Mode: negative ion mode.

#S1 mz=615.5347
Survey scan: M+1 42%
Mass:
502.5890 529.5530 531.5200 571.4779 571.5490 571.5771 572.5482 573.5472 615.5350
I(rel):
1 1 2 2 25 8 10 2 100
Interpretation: Best ion formula, uncertain: C40H71O4-. This scan alone may not settle the call. It comes off at 7.1 min. Energy setting: 20.

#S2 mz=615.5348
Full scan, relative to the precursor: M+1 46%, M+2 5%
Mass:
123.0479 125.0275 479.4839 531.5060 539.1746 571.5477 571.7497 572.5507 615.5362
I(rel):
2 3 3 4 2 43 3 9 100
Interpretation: C40H71O4-; most likely C40H72O4 as [M-H]-. No structure assigned. This scan alone may not settle the call. Estimated probability 0.85. It comes off at 7.2 min. Energy setting: 20.
Candidates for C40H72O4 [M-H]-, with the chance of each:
2,3-bis(octadec-1-enyl)but-2-enedioic acid, CCCCCCCCCCCCCCCCC=CC(C(=O)O)=C(C=CCCCCCCCCCCCCCCCC)C(=O)O, p=11%
CCCCCCCCCCCCCCCCCCCCCCCCCCCCCCCCCC(=O)c1c(O)cc(O)cc1O (in silico), p=4%
not listed, p=85%
Annotated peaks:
479.4839 = C32H63O2-
571.5477 = C39H71O2- loss of CO2
615.5362 = precursor

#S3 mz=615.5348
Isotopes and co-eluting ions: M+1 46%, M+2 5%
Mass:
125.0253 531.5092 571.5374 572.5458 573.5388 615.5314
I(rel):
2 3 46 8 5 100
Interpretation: Best ion formula, uncertain: C40H71O4-. This scan alone may not settle the call. It comes off at 7.2 min. Energy setting: 20.

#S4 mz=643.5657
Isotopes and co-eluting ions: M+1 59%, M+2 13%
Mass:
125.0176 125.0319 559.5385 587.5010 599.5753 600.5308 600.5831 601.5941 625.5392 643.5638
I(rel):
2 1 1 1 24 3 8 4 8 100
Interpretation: Tentatively the lipid FA 42:4;O2 (C42H76O4, [M-H]-). This scan alone may not settle the call. Estimated probability 0.52. It comes off at 7.5 min. Energy setting: 20.
Annotated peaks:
587.5010 = C38H67O4- loss of C4H8
599.5753 = C41H75O2- loss of CO2
643.5638 = precursor

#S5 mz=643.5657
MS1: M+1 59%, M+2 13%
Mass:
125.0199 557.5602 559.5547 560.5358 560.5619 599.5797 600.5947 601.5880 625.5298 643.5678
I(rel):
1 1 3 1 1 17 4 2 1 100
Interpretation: Tentatively the lipid FA 42:4;O2 (C42H76O4, [M-H]-). This scan alone may not settle the call. Estimated probability 0.52. It comes off at 7.5 min. Energy setting: 20.
Annotated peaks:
599.5797 = C41H75O2- loss of CO2
643.5678 = precursor

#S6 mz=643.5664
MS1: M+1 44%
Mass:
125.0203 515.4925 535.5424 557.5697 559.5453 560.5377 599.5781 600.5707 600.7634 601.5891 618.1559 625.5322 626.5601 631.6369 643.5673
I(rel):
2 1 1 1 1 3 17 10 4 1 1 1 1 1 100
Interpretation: Best ion formula, uncertain: C42H75O4-. It comes off at 7.5 min. Energy setting: 20.

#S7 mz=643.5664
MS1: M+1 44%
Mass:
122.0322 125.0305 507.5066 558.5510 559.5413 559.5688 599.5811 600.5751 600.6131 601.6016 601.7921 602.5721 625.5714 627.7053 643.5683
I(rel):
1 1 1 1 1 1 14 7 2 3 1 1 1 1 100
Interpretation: Best ion formula, uncertain: C42H75O4-. It comes off at 7.5 min. Energy setting: 20.

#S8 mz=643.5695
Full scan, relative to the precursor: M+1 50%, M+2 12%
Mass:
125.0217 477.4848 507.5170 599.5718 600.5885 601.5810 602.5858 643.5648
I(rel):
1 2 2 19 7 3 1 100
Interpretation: The ion is C42H75O4-. This scan alone may not settle the call. It comes off at 7.5 min. Energy setting: 20.

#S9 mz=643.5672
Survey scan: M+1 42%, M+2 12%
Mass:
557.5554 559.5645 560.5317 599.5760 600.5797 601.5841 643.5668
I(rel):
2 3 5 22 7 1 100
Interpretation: Tentatively the lipid FA 42:4;O2 (C42H76O4, [M-H]-). Estimated probability 0.55. It comes off at 7.5 min. Energy setting: 20.
Annotated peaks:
560.5317 = C41H68-•
599.5760 = C41H75O2- loss of CO2
643.5668 = precursor

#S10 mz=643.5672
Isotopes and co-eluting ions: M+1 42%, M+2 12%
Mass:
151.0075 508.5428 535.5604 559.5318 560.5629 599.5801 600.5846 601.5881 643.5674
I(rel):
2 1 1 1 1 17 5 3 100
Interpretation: Tentatively the lipid FA 42:4;O2 (C42H76O4, [M-H]-). This scan alone may not settle the call. Estimated probability 0.52. It comes off at 7.5 min. Energy setting: 20.
Annotated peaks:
599.5801 = C41H75O2- loss of CO2
643.5674 = precursor

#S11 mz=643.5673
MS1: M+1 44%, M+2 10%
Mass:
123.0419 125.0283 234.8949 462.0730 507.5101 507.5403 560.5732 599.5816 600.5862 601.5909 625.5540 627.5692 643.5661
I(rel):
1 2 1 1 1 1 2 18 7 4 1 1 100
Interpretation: Best ion formula, uncertain: C42H75O4-. It comes off at 7.5 min. Energy setting: 20.

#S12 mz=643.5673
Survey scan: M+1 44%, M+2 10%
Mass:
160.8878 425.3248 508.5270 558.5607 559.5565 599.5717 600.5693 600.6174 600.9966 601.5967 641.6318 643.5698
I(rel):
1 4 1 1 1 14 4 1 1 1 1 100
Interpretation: The ion is C42H75O4-. This scan alone may not settle the call. It comes off at 7.5 min. Energy setting: 20.

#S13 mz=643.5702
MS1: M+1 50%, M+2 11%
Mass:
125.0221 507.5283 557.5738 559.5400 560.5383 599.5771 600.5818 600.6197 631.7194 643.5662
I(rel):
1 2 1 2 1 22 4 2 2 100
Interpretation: Tentatively the lipid FA 42:4;O2 (C42H76O4, [M-H]-). This scan alone may not settle the call. Estimated probability 0.52. It comes off at 7.5 min. Energy setting: 20.
Annotated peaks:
599.5771 = C41H75O2- loss of CO2
643.5662 = precursor

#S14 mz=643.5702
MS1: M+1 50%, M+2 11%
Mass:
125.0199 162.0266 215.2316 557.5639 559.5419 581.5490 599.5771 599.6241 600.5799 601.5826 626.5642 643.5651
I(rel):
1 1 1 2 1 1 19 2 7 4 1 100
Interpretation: Tentatively the lipid FA 42:4;O2 (C42H76O4, [M-H]-). This scan alone may not settle the call. Estimated probability 0.52. It comes off at 7.5 min. Energy setting: 20.
Annotated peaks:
557.5639 = C39H73O- loss of C3H2O3
559.5419 = C38H71O2- loss of C4H4O2
599.5771 = C41H75O2- loss of CO2
643.5651 = precursor

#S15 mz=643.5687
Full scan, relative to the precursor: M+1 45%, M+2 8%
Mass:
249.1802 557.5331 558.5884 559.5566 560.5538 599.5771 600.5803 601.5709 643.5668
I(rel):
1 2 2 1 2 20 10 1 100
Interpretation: Tentatively the lipid FA 42:4;O2 (C42H76O4, [M-H]-). Estimated probability 0.55. It comes off at 7.5 min. Energy setting: 20.
Annotated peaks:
599.5771 = C41H75O2- loss of CO2
643.5668 = precursor

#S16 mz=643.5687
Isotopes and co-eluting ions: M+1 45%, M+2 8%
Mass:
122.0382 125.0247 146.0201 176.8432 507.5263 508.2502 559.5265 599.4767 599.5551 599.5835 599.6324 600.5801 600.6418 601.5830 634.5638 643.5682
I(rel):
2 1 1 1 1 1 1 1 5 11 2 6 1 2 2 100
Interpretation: The ion is C42H75O4-. This scan alone may not settle the call. It comes off at 7.5 min. Energy setting: 20.

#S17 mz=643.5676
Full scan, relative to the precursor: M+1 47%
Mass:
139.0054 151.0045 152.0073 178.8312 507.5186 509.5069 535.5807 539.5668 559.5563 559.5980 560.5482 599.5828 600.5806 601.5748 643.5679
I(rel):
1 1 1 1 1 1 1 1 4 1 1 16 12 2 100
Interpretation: Best ion formula, uncertain: C42H75O4-. This scan alone may not settle the call. It comes off at 7.5 min. Energy setting: 20.

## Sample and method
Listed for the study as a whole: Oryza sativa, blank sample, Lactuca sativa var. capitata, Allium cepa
Instrument: Waters Xevo G2 Q-Tof
Run details: tissue: leaf, stem; organism: Arachis hypogaea; growth med: soil (promix and vermiculite)
Data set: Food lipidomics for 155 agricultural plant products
